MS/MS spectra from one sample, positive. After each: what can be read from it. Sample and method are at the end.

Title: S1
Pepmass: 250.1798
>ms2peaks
58.066(68) (C3H8N+)
91.054(712) (C7H7+)
116.107(31) (C6H14NO+)
158.117(309) (C8H16NO2+ loss of C7H8)
229.072(34)
250.180(999) (C15H24NO2+ precursor)
//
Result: C15H24NO2+; most likely C15H24NO2 as [M]+. No structure assigned. Likely class: Benzene and substituted derivatives. Confidence 0.90. Observed at 2.2 min.
Possible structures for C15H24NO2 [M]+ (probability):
  C[N+](C)(CCCCCC(=O)O)Cc1ccccc1 (in silico), p=0.23
  something else, p=0.77

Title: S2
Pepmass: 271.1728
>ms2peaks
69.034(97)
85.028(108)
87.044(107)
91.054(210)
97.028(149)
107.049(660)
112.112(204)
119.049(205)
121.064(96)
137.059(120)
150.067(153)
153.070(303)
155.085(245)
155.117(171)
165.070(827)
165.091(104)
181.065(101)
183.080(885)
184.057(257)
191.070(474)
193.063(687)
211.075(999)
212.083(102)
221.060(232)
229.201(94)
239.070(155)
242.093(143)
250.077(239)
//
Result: Low-mass fragments fit 112.112 C7H14N+, 97.028 C5H5O2+, 87.044 C4H7O2+, 85.028 C4H5O2+, 69.034 C4H5O+. Observed at 2.6 min.

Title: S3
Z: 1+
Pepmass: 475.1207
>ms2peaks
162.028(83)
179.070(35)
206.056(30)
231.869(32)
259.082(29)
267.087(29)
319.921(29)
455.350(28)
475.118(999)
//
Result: Best ion formula, uncertain: C21H24NaO11+. Observed at 3.0 min.

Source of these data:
Source given for the study: environmental samples
Mass spectrometer: Q Exactive
Study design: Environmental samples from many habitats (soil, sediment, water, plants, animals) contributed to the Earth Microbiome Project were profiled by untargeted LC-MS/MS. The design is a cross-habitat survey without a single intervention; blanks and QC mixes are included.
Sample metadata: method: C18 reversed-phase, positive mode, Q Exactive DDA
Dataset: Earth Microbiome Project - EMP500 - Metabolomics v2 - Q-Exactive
Tags: Earth Microbiome Project, Sequencing, Soil, Sediment, Animal, Water
